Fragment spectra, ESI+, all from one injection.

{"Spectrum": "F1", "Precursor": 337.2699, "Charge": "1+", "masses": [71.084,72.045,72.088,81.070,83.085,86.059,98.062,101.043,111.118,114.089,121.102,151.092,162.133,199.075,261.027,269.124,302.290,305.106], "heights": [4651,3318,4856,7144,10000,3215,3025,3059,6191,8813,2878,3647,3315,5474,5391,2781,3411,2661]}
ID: No annotation. Elutes at 1050 s.

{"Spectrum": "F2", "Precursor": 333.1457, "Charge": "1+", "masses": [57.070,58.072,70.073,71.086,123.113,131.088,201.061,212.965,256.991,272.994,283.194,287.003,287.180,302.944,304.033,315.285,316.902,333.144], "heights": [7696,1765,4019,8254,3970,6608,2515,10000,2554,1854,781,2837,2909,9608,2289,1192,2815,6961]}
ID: No confident match or formula. Elutes at 1051 s.

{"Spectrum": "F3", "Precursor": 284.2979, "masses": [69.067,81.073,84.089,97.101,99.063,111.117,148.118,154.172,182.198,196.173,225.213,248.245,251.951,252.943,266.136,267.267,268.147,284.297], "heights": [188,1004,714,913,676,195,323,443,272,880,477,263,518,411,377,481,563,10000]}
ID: No confident match or formula. Elutes at 1052 s.

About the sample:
Instrument: 6545 Q-TOF LC/MS
Study design: Bronchoalveolar lavage fluid from mice with or without induced acute respiratory distress syndrome was analysed by untargeted metabolomics. ARDS mice were treated with engineered extracellular vesicles carrying IL-10 or IL-4, and compared with sham-treated and LPS-only mice and with healthy controls.
Run type: blank
Project: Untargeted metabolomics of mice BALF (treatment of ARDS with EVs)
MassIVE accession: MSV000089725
